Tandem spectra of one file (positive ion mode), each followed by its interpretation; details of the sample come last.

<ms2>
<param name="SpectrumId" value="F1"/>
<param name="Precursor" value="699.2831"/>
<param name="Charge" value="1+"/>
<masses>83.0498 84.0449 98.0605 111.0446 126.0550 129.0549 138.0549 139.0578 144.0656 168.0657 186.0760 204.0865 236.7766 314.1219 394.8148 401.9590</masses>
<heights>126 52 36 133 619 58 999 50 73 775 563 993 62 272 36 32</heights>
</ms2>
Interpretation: Low-mass fragments fit 168.0657 C8H10NO3+, 144.0656 C6H10NO3+, 138.0549 C7H8NO2+, 129.0549 C6H9O3+, 126.0550 C6H8NO2+, 111.0446 C6H7O2+, 84.0449 C4H6NO+, 83.0498 C5H7O+. No confident formula. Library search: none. It comes off at 34 s.

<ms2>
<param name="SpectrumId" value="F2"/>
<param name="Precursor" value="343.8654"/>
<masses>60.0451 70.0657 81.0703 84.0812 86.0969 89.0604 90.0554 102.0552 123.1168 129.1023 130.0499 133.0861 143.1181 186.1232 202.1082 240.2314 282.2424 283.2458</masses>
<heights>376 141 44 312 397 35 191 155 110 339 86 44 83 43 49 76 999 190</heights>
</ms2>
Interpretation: Low-mass fragments fit 143.1181 C7H15N2O+, 130.0499 C5H8NO3+, 129.1023 C6H13N2O+, 123.1168 C9H15+, 102.0552 C4H8NO2+, 90.0554 C3H8NO2+, 86.0969 C5H12N+, 84.0812 C5H10N+, 70.0657 C4H8N+. No confident formula. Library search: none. It comes off at 35 s.

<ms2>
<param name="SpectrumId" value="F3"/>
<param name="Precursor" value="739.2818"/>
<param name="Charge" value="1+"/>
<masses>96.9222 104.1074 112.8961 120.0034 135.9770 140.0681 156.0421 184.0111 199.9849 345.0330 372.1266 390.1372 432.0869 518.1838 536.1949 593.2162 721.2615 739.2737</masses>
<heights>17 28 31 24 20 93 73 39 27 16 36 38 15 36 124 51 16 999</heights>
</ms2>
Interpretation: Low-mass fragments fit 104.1074 C5H14NO+. No confident formula. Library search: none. It comes off at 37 s.

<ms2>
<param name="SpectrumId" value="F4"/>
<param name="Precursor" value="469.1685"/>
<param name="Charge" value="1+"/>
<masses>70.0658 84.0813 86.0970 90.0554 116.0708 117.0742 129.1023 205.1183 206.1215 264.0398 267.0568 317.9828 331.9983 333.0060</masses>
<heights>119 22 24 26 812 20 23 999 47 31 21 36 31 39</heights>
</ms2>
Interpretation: Low-mass fragments fit 116.0708 C5H10NO2+, 70.0658 C4H8N+. No confident formula. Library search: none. It comes off at 51 s.

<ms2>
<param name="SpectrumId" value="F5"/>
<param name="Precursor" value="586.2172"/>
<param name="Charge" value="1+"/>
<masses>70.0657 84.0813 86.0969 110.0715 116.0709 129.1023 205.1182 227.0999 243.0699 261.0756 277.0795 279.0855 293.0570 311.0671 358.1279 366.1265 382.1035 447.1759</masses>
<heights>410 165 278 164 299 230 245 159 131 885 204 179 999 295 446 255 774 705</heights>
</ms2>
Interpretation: Low-mass fragments fit 129.1023 C6H13N2O+, 116.0709 C5H10NO2+, 110.0715 C5H8N3+, 86.0969 C5H12N+, 84.0813 C5H10N+, 70.0657 C4H8N+. No confident formula. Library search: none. It comes off at 54 s.

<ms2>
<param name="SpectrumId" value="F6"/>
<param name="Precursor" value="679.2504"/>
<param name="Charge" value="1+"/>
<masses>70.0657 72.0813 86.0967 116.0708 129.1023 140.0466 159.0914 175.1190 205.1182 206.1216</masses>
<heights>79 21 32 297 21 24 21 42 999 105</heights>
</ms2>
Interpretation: Low-mass fragments fit 116.0708 C5H10NO2+, 70.0657 C4H8N+. No confident formula. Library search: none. It comes off at 55 s.

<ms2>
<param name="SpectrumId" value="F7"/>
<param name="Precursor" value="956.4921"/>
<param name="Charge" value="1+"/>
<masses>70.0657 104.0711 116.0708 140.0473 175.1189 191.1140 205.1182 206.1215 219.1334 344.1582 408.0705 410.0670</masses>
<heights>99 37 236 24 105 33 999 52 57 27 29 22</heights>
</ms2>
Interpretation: Low-mass fragments fit 116.0708 C5H10NO2+, 70.0657 C4H8N+. No confident formula. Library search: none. It comes off at 56 s.

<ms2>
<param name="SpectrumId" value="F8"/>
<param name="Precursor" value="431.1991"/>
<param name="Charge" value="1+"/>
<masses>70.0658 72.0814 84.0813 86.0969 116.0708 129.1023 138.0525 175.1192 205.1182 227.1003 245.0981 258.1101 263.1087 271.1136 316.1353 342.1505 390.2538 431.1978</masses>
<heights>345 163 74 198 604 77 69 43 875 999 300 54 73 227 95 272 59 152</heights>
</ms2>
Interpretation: Low-mass fragments fit 129.1023 C6H13N2O+, 116.0708 C5H10NO2+, 86.0969 C5H12N+, 84.0813 C5H10N+, 72.0814 C4H10N+, 70.0658 C4H8N+. No confident formula. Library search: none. It comes off at 56 s.

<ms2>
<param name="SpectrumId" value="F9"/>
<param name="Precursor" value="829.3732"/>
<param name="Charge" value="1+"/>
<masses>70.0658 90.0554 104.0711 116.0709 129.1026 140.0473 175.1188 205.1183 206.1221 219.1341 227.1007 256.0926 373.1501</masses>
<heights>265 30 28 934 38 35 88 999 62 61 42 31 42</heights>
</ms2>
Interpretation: Low-mass fragments fit 116.0709 C5H10NO2+, 70.0658 C4H8N+. No confident formula. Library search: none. It comes off at 56 s.

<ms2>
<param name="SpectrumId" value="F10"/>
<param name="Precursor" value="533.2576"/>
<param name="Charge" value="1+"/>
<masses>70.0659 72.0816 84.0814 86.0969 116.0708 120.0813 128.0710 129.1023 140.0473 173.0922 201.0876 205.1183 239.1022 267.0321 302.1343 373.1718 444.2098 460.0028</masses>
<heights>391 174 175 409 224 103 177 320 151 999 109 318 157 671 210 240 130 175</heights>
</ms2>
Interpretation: Low-mass fragments fit 173.0922 C7H13N2O3+, 129.1023 C6H13N2O+, 128.0710 C6H10NO2+, 120.0813 C8H10N+, 116.0708 C5H10NO2+, 86.0969 C5H12N+, 84.0814 C5H10N+, 70.0659 C4H8N+. No confident formula. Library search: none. It comes off at 58 s.

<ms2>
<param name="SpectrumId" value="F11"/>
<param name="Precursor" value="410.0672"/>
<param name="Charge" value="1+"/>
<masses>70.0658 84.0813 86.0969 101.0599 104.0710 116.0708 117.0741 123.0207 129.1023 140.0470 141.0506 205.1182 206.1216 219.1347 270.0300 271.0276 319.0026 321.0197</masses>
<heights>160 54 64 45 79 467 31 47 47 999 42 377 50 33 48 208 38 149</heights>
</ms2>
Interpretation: Low-mass fragments fit 116.0708 C5H10NO2+, 104.0710 C4H10NO2+, 86.0969 C5H12N+, 84.0813 C5H10N+, 70.0658 C4H8N+. No confident formula. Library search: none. It comes off at 60 s.

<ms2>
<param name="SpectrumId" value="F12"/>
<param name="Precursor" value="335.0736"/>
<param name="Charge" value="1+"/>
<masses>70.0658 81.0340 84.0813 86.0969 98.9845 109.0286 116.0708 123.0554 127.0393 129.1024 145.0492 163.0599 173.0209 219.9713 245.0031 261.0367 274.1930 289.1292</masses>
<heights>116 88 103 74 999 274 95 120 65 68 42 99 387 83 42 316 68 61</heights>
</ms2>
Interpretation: Neutral losses: C6H10O5 to 173.0209. Low-mass fragments fit 129.1024 C6H13N2O+, 127.0393 C6H7O3+, 123.0554 C6H7N2O+, 116.0708 C5H10NO2+, 109.0286 C6H5O2+, 86.0969 C5H12N+, 84.0813 C5H10N+, 81.0340 C5H5O+, 70.0658 C4H8N+. No confident formula. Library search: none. It comes off at 69 s.

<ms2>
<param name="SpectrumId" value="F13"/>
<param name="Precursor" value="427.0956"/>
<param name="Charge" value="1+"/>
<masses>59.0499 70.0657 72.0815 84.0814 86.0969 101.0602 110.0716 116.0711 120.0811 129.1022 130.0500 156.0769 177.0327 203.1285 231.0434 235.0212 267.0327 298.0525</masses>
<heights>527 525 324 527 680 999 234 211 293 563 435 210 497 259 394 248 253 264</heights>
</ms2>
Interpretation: Low-mass fragments fit 156.0769 C6H10N3O2+, 130.0500 C5H8NO3+, 129.1022 C6H13N2O+, 120.0811 C8H10N+, 116.0711 C5H10NO2+, 110.0716 C5H8N3+, 101.0602 C5H9O2+, 86.0969 C5H12N+, 84.0814 C5H10N+, 72.0815 C4H10N+, 70.0657 C4H8N+. No confident formula. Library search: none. It comes off at 70 s.

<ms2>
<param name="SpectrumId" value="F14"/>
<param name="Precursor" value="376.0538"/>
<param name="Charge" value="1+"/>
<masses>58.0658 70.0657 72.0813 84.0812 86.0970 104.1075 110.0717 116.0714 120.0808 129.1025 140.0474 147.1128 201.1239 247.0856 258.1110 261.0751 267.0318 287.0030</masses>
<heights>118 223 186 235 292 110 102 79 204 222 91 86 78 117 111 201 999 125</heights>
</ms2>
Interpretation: Low-mass fragments fit 147.1128 C6H15N2O2+, 129.1025 C6H13N2O+, 120.0808 C8H10N+, 116.0714 C5H10NO2+, 110.0717 C5H8N3+, 104.1075 C5H14NO+, 86.0970 C5H12N+, 84.0812 C5H10N+, 72.0813 C4H10N+, 70.0657 C4H8N+, 58.0658 C3H8N+. No confident formula. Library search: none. It comes off at 72 s.

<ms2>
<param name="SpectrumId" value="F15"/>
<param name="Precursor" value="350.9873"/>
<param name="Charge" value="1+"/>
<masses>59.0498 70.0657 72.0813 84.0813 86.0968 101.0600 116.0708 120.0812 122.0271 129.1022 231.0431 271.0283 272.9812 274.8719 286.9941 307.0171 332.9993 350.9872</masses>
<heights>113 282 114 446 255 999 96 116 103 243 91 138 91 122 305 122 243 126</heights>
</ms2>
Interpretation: Low-mass fragments fit 129.1022 C6H13N2O+, 120.0812 C8H10N+, 116.0708 C5H10NO2+, 101.0600 C5H9O2+, 86.0968 C5H12N+, 84.0813 C5H10N+, 72.0813 C4H10N+, 70.0657 C4H8N+, 59.0498 C3H7O+. No confident formula. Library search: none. It comes off at 75 s.

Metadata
Organism or sample type: Bathymodiolus brooksi
Acquired on: Q Exactive
Preparation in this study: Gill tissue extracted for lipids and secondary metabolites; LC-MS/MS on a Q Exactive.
Run details: material: gill tissue
Project: Bathymodiolus comp
Keywords: metabolomics
